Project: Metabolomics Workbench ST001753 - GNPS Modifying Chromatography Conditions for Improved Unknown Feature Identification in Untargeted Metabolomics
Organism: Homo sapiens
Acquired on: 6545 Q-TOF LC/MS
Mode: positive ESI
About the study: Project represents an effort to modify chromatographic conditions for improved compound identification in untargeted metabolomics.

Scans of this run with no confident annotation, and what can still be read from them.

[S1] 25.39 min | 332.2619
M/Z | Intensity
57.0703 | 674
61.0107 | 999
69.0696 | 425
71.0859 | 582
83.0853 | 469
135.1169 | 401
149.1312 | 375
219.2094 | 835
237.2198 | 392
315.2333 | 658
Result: Ranked ion formulas (unconfirmed): C18H38NO2S+ (100% of fragment height). The first would be C18H37NO2S as [M+H]+. Assuming C18H38NO2S+: fragments: 315.2333 C18H35O2S+, 237.2198 C16H29O+, 219.2094 C16H27+, 149.1312 C11H17+, 135.1169 C10H15+, 83.0853 C6H11+, 71.0859 C5H11+, 69.0696 C5H9+, 61.0107 C2H5S+, 57.0703 C4H9+. Losses from the precursor: NH3 to 315.2333.

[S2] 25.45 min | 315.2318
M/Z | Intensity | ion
117.0698 | 411 | C9H9+
129.0694 | 432 | C10H9+
131.0855 | 713 | C10H11+
143.0842 | 676 | 
171.1165 | 493 | C13H15+
199.1112 | 559 | C14H15O+
241.0966 | 415 | 
241.1929 | 674 | 
255.1118 | 716 | 
315.2304 | 999 | precursor
Result: Ion formula C21H31O2+; adduct and structure open.

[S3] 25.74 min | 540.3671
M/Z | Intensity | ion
60.0810 | 13 | 
86.0965 | 37 | C5H12N+
104.1071 | 571 | C5H14NO+
124.9998 | 13 | 
184.0727 | 527 | C5H15NO4P+
522.3542 | 123 | C26H53NO7P+ (loss of H2O)
540.3659 | 999 | precursor
Result: C26H55NO8P+; most likely C26H54NO8P as [M+H]+. No structure assigned. Likely class: Glycerophospholipids.

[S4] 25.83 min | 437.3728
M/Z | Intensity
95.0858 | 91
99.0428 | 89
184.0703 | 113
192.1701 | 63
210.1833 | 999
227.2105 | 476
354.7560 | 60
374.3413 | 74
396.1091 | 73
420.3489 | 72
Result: Ion formula C26H49N2O3+; adduct and structure open. A better scan would help confirm this.

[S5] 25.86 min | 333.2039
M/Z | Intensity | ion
55.0540 | 123 | C4H7+
83.0857 | 213 | C6H11+
95.0854 | 325 | C7H11+
109.1003 | 163 | C8H13+
172.1262 | 105 | 
245.1536 | 158 | C16H21O2+ (loss of C2H9NaO2)
255.1114 | 129 | 
273.1210 | 119 | 
283.1078 | 105 | 
333.2014 | 999 | precursor
Result: Best ion formula, uncertain: C18H30NaO4+.

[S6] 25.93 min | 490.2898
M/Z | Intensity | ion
71.0851 | 22 | 
86.0963 | 257 | C5H12N+
104.1066 | 29 | 
146.9813 | 727 | C2H5NaO4P+
285.2415 | 369 | C17H33O3+
307.2253 | 23 | 
431.2161 | 999 | C19H37NaO7P+ (loss of C3H9N)
432.2189 | 50 | 
490.2897 | 579 | precursor
Result: Tentatively the lipid LPC 14:0 (C22H46NO7P, [M+Na]+).

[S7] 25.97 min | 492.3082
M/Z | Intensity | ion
60.0807 | 61 | C3H10N+
85.0280 | 94 | C4H5O2+
86.0964 | 199 | C5H12N+
104.1066 | 951 | C5H14NO+
146.9814 | 68 | 
184.0724 | 999 | C5H15NO4P+
258.1086 | 49 | C8H21NO6P+
433.2285 | 233 | 
474.2945 | 120 | C24H45NO6P+ (loss of H2O)
492.3066 | 603 | precursor
Result: Tentatively the lipid LPC 16:2 (C24H46NO7P, [M+H]+).

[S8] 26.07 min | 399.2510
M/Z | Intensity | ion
45.0340 | 274 | C2H5O+
55.0546 | 27 | 
57.0701 | 130 | C4H9+
60.0811 | 158 | 
83.0859 | 45 | C6H11+
85.0285 | 999 | C4H5O2+
101.0956 | 84 | C6H13O+
199.0717 | 92 | C6H16O5P+
239.2358 | 33 | 
341.2678 | 144 | 
Result: Likely Tri(butoxyethyl)phosphate, CCCCOCCOP(=O)(OCCOCCCC)OCCOCCCC (C18H39O7P, [M+H]+). Likely class: Organic phosphoric acids and derivatives.
Chance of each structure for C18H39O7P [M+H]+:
  Tri(butoxyethyl)phosphate, CCCCOCCOP(=O)(OCCOCCCC)OCCOCCCC 89%
  not listed 11%

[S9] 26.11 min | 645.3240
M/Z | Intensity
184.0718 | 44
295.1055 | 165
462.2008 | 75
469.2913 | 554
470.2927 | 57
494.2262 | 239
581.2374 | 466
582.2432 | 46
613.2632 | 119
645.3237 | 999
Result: C33H50NaO11+; most likely C33H50O11 as [M+Na]+. No structure assigned.

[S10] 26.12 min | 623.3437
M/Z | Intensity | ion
157.0846 | 48 | C8H13O3+
255.2088 | 999 | C19H27+
273.2200 | 532 | C19H29O+
285.2572 | 54 | C21H33+
411.2886 | 185 | C27H39O3+
429.2994 | 340 | C27H41O4+
447.3115 | 218 | C27H43O5+
449.2527 | 885 | C25H37O7+
450.2553 | 72 | 
623.3407 | 318 | precursor
Result: C33H51O11+; most likely C33H50O11 as [M+H]+. No structure assigned. Likely class: Steroids and steroid derivatives.
Chance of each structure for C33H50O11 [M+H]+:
  CC1C2C(CC3C4CCC5CC(OC6OC(C(=O)O)C(O)C(O)C6O)CCC5(C)C4CCC32C)OC12CCC(C(=O)O)CO2 (in silico) 12%
  not listed 88%

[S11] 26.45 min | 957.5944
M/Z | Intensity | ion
86.0960 | 59 | C5H12N+
87.0977 | 63 | 
101.0705 | 74 | C4H9N2O+
104.1065 | 200 | C5H14NO+
482.3252 | 73 | 
490.2888 | 604 | 
491.2905 | 123 | 
551.1857 | 71 | 
942.1544 | 82 | 
957.5914 | 999 | precursor
Result: Ion formula C44H92N2NaO14P2+; adduct and structure open. A better scan would help confirm this.

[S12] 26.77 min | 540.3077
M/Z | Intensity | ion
86.0963 | 104 | C5H12N+
104.1070 | 999 | C5H14NO+
146.9811 | 66 | C2H5NaO4P+
481.2315 | 797 | C23H39NaO7P+ (loss of C3H9N)
482.2337 | 56 | 
540.3049 | 500 | precursor
Result: C26H48NNaO7P+; most likely C26H48NO7P as [M+Na]+. No structure assigned. Likely class: Glycerophospholipids.

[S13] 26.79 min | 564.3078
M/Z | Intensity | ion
86.0964 | 94 | C5H12N+
104.1072 | 999 | C5H14NO+
146.9812 | 37 | 
505.2321 | 845 | C25H39NaO7P+ (loss of C3H9N)
506.2344 | 55 | 
564.3062 | 492 | precursor
Result: Tentatively the lipid LPC 20:5 (C28H48NO7P, [M+Na]+).

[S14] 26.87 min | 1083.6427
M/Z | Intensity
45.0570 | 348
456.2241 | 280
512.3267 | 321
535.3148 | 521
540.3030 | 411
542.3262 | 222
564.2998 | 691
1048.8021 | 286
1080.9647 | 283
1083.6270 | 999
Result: Best ion formula, uncertain: C56H97N2O14P2+. A better scan would help confirm this.

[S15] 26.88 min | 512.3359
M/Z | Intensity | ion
86.0963 | 59 | C5H12N+
104.1069 | 999 | C5H14NO+
124.9992 | 22 | 
184.0727 | 473 | C5H15NO4P+
258.1089 | 25 | 
494.3231 | 98 | C24H49NO7P+ (loss of H2O)
512.3342 | 907 | precursor
Result: Tentatively the lipid LPC 16:0;O (C24H50NO8P, [M+H]+).

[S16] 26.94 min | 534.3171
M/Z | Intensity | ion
40.9624 | 50 | 
86.0969 | 135 | C5H12N+
104.1071 | 999 | C5H14NO+
184.0707 | 83 | 
225.1584 | 43 | 
266.0966 | 144 | 
445.1754 | 51 | 
475.2378 | 482 | 
476.3110 | 48 | 
534.3249 | 426 | 
Result: Tentatively the lipid LPC 16:0;O (C24H50NO8P, [M+Na]+). A better scan would help confirm this.

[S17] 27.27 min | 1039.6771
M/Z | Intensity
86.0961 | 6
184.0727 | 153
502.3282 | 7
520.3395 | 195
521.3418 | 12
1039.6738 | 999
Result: Best ion formula, uncertain: C52H101N2O14P2+.

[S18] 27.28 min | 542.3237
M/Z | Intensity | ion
86.0963 | 182 | C5H12N+
104.1069 | 22 | 
146.9811 | 542 | C2H5NaO4P+
184.0729 | 21 | 
337.2733 | 158 | C21H37O3+
359.2543 | 63 | C21H36NaO3+
483.2479 | 999 | C23H41NaO7P+ (loss of C3H9N)
484.2497 | 70 | 
542.3215 | 896 | precursor
Result: C26H50NNaO7P+; most likely C26H50NO7P as [M+Na]+. No structure assigned. Likely class: Glycerophospholipids.

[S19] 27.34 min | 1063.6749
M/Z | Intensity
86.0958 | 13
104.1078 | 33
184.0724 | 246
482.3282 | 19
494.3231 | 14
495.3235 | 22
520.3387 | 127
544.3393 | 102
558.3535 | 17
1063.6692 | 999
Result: Fragments with one fitting formula: 104.1078 C5H14NO+, 86.0958 C5H12N+.

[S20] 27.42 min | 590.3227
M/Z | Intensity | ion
67.0545 | 24 | 
86.0966 | 212 | C5H12N+
104.1064 | 55 | C5H14NO+
146.9803 | 255 | 
385.2734 | 67 | C25H37O3+
407.2535 | 179 | 
408.2532 | 33 | 
531.2469 | 999 | C27H41NaO7P+ (loss of C3H9N)
532.2472 | 80 | 
590.3206 | 974 | precursor
Result: Tentatively the lipid LPC 22:6 (C30H50NO7P, [M+Na]+).

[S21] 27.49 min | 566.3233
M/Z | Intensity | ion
86.0962 | 150 | C5H12N+
104.1069 | 977 | C5H14NO+
146.9813 | 138 | C2H5NaO4P+
361.2715 | 27 | 
383.2538 | 50 | 
507.2477 | 999 | C25H41NaO7P+ (loss of C3H9N)
508.2502 | 77 | 
566.3214 | 771 | precursor
Result: Probably LPC 20:4, C28H50NO7P, as [M+Na]+.

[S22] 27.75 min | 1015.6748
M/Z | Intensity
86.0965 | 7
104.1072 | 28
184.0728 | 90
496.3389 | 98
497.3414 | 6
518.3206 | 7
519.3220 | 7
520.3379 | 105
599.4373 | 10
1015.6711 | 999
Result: Fragments with one fitting formula: 104.1072 C5H14NO+, 86.0965 C5H12N+. Possible markers: 104.1072 (choline).

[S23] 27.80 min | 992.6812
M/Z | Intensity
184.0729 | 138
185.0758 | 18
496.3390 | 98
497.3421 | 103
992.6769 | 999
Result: Best ion formula, uncertain: C48H101N2O14P2+. The selected precursor is its M+1 isotope peak.

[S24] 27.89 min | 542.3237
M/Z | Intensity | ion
86.0964 | 115 | C5H12N+
104.1072 | 999 | C5H14NO+
105.1105 | 22 | 
146.9816 | 58 | C2H5NaO4P+
337.2732 | 25 | 
483.2475 | 818 | C23H41NaO7P+ (loss of C3H9N)
484.2514 | 61 | 
542.3209 | 668 | precursor
Result: C26H50NNaO7P+; most likely C26H50NO7P as [M+Na]+. No structure assigned. Likely class: Glycerophospholipids.

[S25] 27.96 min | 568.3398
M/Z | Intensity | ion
86.0964 | 235 | C5H12N+
104.1069 | 242 | C5H14NO+
146.9812 | 487 | C2H5NaO4P+
184.0725 | 253 | 
363.2875 | 108 | 
385.2699 | 98 | 
509.2622 | 802 | C25H43NaO7P+ (loss of C3H9N)
510.2665 | 70 | 
550.3256 | 39 | C28H50NNaO6P+ (loss of H2O)
568.3369 | 999 | precursor
Result: C28H52NNaO7P+; most likely C28H52NO7P as [M+Na]+. No structure assigned. Likely class: Glycerophospholipids.

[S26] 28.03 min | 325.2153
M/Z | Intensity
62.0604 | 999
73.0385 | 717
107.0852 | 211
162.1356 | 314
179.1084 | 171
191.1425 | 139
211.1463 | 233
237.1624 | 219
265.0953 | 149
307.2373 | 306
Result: Best ion formula, uncertain: C22H29O2+. A better scan would help confirm this. Some main peaks are unassigned, so the spectrum may be mixed.

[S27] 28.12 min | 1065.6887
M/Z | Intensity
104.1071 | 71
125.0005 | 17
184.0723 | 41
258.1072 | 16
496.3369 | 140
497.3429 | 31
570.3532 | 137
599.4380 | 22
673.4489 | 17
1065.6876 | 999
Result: Fragments with one fitting formula: 104.1071 C5H14NO+. Possible markers: 104.1071 (choline).

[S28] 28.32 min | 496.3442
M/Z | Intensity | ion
60.0811 | 22 | 
86.0966 | 63 | C5H12N+
104.1074 | 934 | C5H14NO+
184.0732 | 999 | C5H15NO4P+
313.2726 | 22 | 
478.3290 | 137 | C24H49NO6P+ (loss of H2O)
496.3399 | 714 | precursor
Result: Best ion formula, uncertain: C24H51NO7P+. Likely class: Glycerophospholipids.

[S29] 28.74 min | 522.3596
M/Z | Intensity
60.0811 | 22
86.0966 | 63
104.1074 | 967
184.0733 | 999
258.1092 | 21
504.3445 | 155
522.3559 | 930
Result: Fragments with one fitting formula: 104.1074 C5H14NO+, 86.0966 C5H12N+. Possible markers: 104.1074 (choline).

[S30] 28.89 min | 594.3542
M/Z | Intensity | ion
67.0546 | 23 | 
86.0964 | 41 | C5H12N+
104.1070 | 999 | C5H14NO+
146.9827 | 44 | 
184.0737 | 26 | 
275.1624 | 25 | 
308.1412 | 25 | 
535.2789 | 612 | C27H45NaO7P+ (loss of C3H9N)
536.2865 | 51 | 
594.3527 | 512 | precursor
Result: Tentatively the lipid LPC 22:4 (C30H54NO7P, [M+Na]+).
